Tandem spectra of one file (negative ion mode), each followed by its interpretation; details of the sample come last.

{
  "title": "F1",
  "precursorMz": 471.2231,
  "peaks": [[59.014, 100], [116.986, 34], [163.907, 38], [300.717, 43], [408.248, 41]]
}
Ion formula probably C23H35O10-. This ion alone may not settle the call. Much of the strong signal is not assigned to this ion. The spectrum may be mixed. tR 657 s. CE 30.

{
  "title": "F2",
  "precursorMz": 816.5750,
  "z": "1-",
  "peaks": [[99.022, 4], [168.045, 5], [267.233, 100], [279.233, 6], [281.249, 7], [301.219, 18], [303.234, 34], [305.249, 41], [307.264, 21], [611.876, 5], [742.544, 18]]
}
Ion formula probably C44H83NO10P-. This spectrum alone may not be enough to confirm it. Estimated probability 0.75. tR 614 s. CE 30.
Assigned peaks: 307.264 C20H35O2-; 305.249 C20H33O2-; 303.234 C20H31O2-; 281.249 C18H33O2-; 279.233 C18H31O2-; 267.233 C17H31O2-; 168.045 C11H6NO-; 99.022 CH8O3P-

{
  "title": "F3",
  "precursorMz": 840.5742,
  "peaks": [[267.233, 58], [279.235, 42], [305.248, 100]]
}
Ion formula probably C46H83NO10P-. tR 677 s. CE 30.
Assigned peaks: 305.248 C20H33O2-; 267.233 C17H31O2-

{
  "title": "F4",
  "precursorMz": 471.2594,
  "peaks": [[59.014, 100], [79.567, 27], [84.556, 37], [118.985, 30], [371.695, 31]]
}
Ion formula probably C24H39O9-. This ion alone may not settle the call. Much of the strong signal is not assigned to this ion. The spectrum may be mixed. tR 700 s. CE 30.

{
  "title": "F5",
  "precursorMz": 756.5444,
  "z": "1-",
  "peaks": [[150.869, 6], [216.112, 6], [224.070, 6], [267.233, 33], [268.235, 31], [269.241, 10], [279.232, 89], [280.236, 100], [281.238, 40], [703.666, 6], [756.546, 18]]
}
Ion formula probably C42H77NO8P-. The selected precursor is its M+2 isotope peak. tR 663 s. CE 30.

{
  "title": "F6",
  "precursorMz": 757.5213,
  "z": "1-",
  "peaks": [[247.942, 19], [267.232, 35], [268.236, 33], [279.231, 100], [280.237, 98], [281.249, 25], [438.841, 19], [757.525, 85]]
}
Ion formula probably C41H75NO9P-. The selected precursor is its M+1 isotope peak. tR 599 s. CE 30.

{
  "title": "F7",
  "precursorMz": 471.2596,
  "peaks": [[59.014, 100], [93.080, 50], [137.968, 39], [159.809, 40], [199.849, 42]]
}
Ion formula probably C24H39O9-. This ion alone may not settle the call. Much of the strong signal is not assigned to this ion. The spectrum may be mixed. tR 667 s. CE 30.

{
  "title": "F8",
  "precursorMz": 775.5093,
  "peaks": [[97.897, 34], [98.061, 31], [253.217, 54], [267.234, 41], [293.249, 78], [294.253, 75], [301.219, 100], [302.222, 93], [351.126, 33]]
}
Ion formula probably C44H73NO8P-. The selected precursor is its M+1 isotope peak. tR 575 s. CE 30.

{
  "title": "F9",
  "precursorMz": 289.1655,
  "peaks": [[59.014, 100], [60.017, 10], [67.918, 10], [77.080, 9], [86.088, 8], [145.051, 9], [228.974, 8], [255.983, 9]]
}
Ion formula probably C14H25O6-. This ion alone may not settle the call. Estimated probability 0.80. The spectrum may be mixed. tR 597 s. CE 30.
Assigned peaks: 145.051 C6H9O4-; 59.014 C2H3O2-

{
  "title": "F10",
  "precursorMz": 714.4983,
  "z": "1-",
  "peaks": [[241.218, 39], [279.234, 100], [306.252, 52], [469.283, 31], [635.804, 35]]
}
Likely the lipid PE 34:3 (C39H72NO8P, [M-H]-). The selected precursor is its M+2 isotope peak. Estimated probability 0.85. tR 615 s. CE 30.

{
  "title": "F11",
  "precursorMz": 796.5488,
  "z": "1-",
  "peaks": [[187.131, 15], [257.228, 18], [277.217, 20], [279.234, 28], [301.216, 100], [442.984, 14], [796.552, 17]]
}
Ion formula probably C44H79NO9P-. tR 682 s. CE 30.

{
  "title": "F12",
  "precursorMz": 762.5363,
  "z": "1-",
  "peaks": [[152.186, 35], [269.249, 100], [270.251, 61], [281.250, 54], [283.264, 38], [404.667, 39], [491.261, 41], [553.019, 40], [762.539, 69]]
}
Ion formula C41H78O10P-; adduct and structure open. The selected precursor is its M+1 isotope peak. tR 723 s. CE 30.

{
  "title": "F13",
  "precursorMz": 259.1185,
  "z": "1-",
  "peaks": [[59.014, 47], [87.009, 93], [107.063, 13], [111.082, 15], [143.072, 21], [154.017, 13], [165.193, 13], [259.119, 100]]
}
Ion formula C12H19O6-; adduct and structure open. A better scan would help confirm this. Estimated probability 0.95. tR 693 s. CE 30.
Chance of each structure for C12H20O6 [M-H]-: 7% CC1(C)C(O)C1(O)C1OC2(O)C(C)(C)C2(O)C1O; 5% 8-[(2S,4S)-2,4-dihydroxy-3-oxooxolan-2-yl]octanoic acid, O=C(O)CCCCCCCC1(O)OCC(O)C1=O; 4% CC(C)=C(O)C1(O)C(O)C(O)C(O)(C=O)C1(C)C; 84% none of these
Assigned peaks: 259.119 C12H19O6- (precursor); 143.072 C7H11O3-; 111.082 C7H11O-; 87.009 C3H3O3-; 59.014 C2H3O2-

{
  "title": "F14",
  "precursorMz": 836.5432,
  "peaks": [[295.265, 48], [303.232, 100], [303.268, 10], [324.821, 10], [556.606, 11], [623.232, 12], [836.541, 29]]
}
Ion formula probably C46H79NO10P-. Estimated probability 0.64. tR 619 s. CE 30.
Assigned peaks: 836.541 C46H79NO10P- (precursor); 303.268 C21H35O-; 303.232 C20H31O2-; 295.265 C19H35O2-

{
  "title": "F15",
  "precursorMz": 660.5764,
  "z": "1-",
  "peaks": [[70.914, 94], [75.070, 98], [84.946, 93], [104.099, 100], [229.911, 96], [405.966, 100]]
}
Reads as inorganic or metal-containing ion. Estimated probability 0.65. tR 703 s. CE 30.

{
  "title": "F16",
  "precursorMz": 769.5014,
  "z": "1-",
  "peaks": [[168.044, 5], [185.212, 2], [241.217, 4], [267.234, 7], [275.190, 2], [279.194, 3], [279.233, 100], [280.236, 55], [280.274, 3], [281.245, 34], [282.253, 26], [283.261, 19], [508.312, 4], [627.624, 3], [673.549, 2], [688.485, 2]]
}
C42H74O10P-; most likely C42H75O10P as [M-H]-. No structure assigned. Much of the strong signal is not assigned to this ion. tR 682 s. CE 30.

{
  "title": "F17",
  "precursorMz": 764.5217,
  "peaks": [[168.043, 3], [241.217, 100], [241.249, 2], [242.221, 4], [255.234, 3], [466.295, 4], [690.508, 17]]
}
Ion formula probably C43H75NO8P-. This ion alone may not settle the call. Estimated probability 0.58. The spectrum may be mixed. tR 581 s. CE 30.
Assigned peaks: 241.217 C15H29O2-

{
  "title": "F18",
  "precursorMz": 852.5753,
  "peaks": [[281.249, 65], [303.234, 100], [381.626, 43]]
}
C47H83NO10P-; most likely C46H82NO8P as [M+HCOO]-. No structure assigned. Likely class: Glycerophospholipids. Estimated probability 0.72. tR 665 s. CE 30.
Assigned peaks: 303.234 C20H31O2-; 281.249 C18H33O2-

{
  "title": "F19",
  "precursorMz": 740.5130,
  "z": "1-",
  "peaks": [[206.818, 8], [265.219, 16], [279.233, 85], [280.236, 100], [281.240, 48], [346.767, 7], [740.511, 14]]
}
Ion formula probably C41H73NO8P-. Likely class: Glycerophospholipids. The selected precursor is its M+2 isotope peak. Estimated probability 0.88. tR 619 s. CE 30.

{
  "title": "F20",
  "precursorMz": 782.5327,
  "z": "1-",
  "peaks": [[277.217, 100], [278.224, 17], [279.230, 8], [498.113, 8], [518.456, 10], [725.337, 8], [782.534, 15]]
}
Ion formula probably C43H77NO9P-. Estimated probability 0.55. tR 686 s. CE 30.
Assigned peaks: 782.534 C43H77NO9P- (precursor); 518.456 C33H60NO3-; 278.224 C18H30O2-•; 277.217 C18H29O2-

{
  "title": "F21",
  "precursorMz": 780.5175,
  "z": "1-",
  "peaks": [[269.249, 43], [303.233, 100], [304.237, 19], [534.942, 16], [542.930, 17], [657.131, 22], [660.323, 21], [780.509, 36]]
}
Tentatively the lipid PS O-37:5 (C43H76NO9P, [M-H]-). Estimated probability 0.51. tR 569 s. CE 30.
Assigned peaks: 303.233 C20H31O2-; 269.249 C17H33O2-

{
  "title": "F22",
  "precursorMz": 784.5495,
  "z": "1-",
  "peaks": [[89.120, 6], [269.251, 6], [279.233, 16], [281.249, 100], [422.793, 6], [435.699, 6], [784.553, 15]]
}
Ion formula probably C43H79NO9P-. Estimated probability 0.52. tR 657 s. CE 30.
Chance of each structure for C43H80NO9P [M-H]-: 23% CCCCCCCCC=CCCCCCCCC(=O)OCC(COP(=O)(O)OCCNC(C)=O)OC(=O)CCCCCCCC=CCCCCCCCC; 9% CCCCCCCCC=CCCCCCCCC(=O)OCC(COP(=O)(O)OCC(N)C(C)=O)OC(=O)CCCCCCCC=CCCCCCCCC; 68% none of these
Assigned peaks: 784.553 C43H79NO9P- (precursor); 281.249 C18H33O2-; 279.233 C18H31O2-

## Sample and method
Organism: Caenorhabditis elegans
Acquired on: Thermo Orbitrap ID-X Tribrid
Time: day 1 adult
Medium: NGM plates with OP50, 51 mM NaCl
Material: whole worms (day 1 adults)
Method: negative mode lipidomics, C18
Genotype: wild type
Sample metadata: sample source: C.Elegans tissue
Data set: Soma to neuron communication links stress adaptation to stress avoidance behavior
